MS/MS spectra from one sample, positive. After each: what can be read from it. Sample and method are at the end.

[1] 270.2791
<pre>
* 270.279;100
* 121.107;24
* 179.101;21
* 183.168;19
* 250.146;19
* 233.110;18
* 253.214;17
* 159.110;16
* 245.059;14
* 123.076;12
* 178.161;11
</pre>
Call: The ion is C17H36NO+. This scan alone may not settle the call. Some main peaks are unassigned, so the spectrum may be mixed. Eluted at 8.7 min.

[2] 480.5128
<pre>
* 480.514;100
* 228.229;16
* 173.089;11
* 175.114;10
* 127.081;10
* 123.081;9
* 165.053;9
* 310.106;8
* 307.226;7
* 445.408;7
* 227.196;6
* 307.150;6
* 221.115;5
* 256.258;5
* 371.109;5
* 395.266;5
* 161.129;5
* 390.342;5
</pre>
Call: Best ion formula, uncertain: C32H66NO+. This scan alone may not settle the call. Eluted at 9.0 min.

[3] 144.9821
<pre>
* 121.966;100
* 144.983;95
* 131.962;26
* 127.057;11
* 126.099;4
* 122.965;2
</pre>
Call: Best ion formula, uncertain: C5H2N2NaS+. This scan alone may not settle the call. Some main peaks are unassigned, so the spectrum may be mixed. Eluted at 8.7 min.

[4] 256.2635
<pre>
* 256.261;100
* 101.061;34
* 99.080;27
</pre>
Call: Best ion formula, uncertain: C16H34NO+. This scan alone may not settle the call. Eluted at 8.8 min.

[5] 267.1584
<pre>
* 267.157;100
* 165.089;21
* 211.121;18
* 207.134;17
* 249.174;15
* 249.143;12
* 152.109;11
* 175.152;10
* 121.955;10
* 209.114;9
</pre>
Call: Best ion formula, uncertain: C15H23O4+. Eluted at 8.9 min.

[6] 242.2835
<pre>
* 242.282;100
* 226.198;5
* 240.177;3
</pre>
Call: Best ion formula, uncertain: C16H36N+. This scan alone may not settle the call. Eluted at 9.0 min.

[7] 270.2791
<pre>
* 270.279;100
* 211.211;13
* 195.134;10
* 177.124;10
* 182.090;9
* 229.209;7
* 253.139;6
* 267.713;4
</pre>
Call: Best ion formula, uncertain: C17H36NO+. This scan alone may not settle the call. Eluted at 9.3 min.

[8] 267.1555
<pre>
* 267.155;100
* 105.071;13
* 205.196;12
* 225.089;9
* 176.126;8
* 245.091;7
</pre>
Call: Best ion formula, uncertain: C13H24NaO4+. This scan alone may not settle the call. Eluted at 8.6 min.

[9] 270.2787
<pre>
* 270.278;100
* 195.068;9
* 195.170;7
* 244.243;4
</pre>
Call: Best ion formula, uncertain: C17H36NO+. Eluted at 8.7 min.

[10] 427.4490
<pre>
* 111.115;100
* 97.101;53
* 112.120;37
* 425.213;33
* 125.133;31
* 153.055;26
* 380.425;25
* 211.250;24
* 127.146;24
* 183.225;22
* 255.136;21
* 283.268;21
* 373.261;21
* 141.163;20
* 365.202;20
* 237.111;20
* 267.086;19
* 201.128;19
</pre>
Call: Small ions: 141.163 C10H21+, 125.133 C9H17+, 97.101 C7H13+. Eluted at 8.9 min.

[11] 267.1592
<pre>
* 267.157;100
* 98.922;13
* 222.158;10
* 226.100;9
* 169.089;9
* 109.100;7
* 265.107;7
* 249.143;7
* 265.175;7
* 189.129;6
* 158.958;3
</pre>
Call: Best ion formula, uncertain: C15H23O4+. This scan alone may not settle the call. Eluted at 8.5 min.

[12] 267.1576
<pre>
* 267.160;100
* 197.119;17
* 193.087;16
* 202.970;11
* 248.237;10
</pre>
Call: Best ion formula, uncertain: C15H23O4+. This scan alone may not settle the call. Eluted at 8.5 min.

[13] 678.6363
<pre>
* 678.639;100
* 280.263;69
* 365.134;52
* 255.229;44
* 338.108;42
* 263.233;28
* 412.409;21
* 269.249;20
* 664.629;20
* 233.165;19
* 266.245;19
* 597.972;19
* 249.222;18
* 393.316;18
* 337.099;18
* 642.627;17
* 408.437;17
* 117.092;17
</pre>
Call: Peaks explained: 280.263 C18H34NO+, 269.249 C17H33O2+. Best ion formula, uncertain: C43H84NO4+. Eluted at 9.0 min.

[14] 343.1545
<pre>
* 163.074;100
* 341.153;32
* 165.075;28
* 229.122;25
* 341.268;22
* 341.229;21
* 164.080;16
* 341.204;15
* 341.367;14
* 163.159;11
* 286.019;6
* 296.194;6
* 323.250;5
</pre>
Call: Tentatively Di(propylene glycol) dibenzoate, CC(COCC(C)OC(=O)c1ccccc1)OC(=O)c1ccccc1 (C20H22O5, [M+H]+). This scan alone may not settle the call. Eluted at 8.9 min.
Ranked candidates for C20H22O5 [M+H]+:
- Di(propylene glycol) dibenzoate, CC(COCC(C)OC(=O)c1ccccc1)OC(=O)c1ccccc1 (0.67)
- 2-(2-benzoyloxypropoxy)propyl benzoate, CC(COC(=O)c1ccccc1)OCC(C)OC(=O)c1ccccc1 (0.09)
- 3-(3-benzoyloxypropoxy)propyl benzoate, O=C(OCCCOCCCOC(=O)c1ccccc1)c1ccccc1 (0.08)
- something else (0.16)

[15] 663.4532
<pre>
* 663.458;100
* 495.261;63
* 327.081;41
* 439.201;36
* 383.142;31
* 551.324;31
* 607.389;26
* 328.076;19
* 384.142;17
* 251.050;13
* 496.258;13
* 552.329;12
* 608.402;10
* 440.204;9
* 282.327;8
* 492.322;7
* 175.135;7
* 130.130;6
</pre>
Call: Neutral losses: C4H8 to 607.389. Assigned ions: 495.261 C30H40O4P+, 439.201 C26H32O4P+. Ion C42H64O4P+, likely [M+H]+ of C42H63O4P; structure open. Class: Organic phosphoric acids and derivatives. Eluted at 9.2 min.
Ranked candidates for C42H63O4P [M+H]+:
- Tris(2,4-di-tert-butylphenyl)phosphate, CC(C)(C)c1ccc(OP(=O)(Oc2ccc(C(C)(C)C)cc2C(C)(C)C)Oc2ccc(C(C)(C)C)cc2C(C)(C)C)c(C(C)(C)C)c1 (0.31)
- tris(2,6-ditert-butylphenyl) phosphate, CC(C)(C)c1cccc(C(C)(C)C)c1OP(=O)(Oc1c(C(C)(C)C)cccc1C(C)(C)C)Oc1c(C(C)(C)C)cccc1C(C)(C)C (0.06)
- something else (0.63)

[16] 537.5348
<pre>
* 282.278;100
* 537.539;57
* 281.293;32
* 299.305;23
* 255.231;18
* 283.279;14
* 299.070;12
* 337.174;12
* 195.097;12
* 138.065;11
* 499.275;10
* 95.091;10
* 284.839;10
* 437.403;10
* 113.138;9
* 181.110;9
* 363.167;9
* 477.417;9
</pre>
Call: Fragment formulas: 299.305 C18H39N2O+, 282.278 C18H36NO+, 281.293 C18H37N2+, 255.231 C16H31O2+. Best ion formula, uncertain: C34H69N2O2+. Eluted at 9.0 min.
Ranked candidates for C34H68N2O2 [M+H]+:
- N-[2-(hexadecanoylamino)ethyl]hexadecanamide, CCCCCCCCCCCCCCCC(=O)NCCNC(=O)CCCCCCCCCCCCCCC (0.25)
- 2-hexyl-N-[2-(2-hexyldecanoylamino)ethyl]decanamide, CCCCCCCCC(CCCCCC)C(=O)NCCNC(=O)C(CCCCCC)CCCCCCCC (0.05)
- something else (0.70)

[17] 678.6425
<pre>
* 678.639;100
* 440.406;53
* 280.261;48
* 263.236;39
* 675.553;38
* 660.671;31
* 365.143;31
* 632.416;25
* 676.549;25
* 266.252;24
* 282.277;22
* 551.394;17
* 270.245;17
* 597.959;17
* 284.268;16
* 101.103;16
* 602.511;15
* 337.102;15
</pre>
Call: Candidate ion formulas, none certain: C43H84NO4+, score 0.14. Eluted at 9.0 min.

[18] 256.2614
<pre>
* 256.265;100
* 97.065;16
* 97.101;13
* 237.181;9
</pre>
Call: Best ion formula, uncertain: C16H34NO+. This scan alone may not settle the call. Eluted at 9.0 min.

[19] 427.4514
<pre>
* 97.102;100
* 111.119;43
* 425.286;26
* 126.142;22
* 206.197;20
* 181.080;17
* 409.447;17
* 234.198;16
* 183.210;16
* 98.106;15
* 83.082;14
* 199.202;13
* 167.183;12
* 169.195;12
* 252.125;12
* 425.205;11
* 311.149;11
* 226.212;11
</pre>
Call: Small ions: 169.195 C12H25+, 97.102 C7H13+. Eluted at 8.9 min.

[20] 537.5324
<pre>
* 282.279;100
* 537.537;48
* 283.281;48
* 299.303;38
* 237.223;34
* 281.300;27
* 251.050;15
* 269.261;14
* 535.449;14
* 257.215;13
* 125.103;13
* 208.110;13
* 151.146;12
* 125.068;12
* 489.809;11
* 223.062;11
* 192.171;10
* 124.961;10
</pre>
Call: Best ion formula, uncertain: C34H69N2O2+. This scan alone may not settle the call. Eluted at 9.0 min.

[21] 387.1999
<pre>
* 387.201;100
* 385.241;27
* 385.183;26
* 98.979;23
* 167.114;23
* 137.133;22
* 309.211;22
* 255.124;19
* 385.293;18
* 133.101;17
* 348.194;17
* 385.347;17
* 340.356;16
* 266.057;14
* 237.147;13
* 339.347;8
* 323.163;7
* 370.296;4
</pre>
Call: Small ions: 137.133 C10H17+, 133.101 C10H13+. Eluted at 8.9 min.

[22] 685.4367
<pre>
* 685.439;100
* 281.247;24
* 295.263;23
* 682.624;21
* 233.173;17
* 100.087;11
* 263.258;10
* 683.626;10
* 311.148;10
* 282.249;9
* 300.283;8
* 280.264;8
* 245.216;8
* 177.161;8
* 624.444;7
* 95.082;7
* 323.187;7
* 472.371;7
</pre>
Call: The ion is C42H63NaO4P+. Another ion of the same compound would help confirm this. Eluted at 9.3 min.

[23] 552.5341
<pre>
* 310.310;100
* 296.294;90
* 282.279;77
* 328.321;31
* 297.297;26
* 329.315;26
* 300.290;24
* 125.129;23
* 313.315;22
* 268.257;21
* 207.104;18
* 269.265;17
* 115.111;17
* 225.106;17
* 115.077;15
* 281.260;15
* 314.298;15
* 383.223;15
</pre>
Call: Fragments: 310.310 C20H40NO+, 296.294 C19H38NO+. Best ion formula, uncertain: C35H70NO3+. Eluted at 9.1 min.

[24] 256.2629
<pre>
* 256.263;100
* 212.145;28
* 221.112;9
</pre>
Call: Best ion formula, uncertain: C16H34NO+. This scan alone may not settle the call. Eluted at 8.9 min.

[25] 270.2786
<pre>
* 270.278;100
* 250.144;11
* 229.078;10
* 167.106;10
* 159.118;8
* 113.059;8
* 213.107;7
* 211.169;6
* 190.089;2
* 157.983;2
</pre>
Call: Best ion formula, uncertain: C17H36NO+. This scan alone may not settle the call. Eluted at 9.2 min.

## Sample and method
Instrument: maXis
Preparation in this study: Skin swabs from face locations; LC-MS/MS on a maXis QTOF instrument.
Run type: pooled QC
Title: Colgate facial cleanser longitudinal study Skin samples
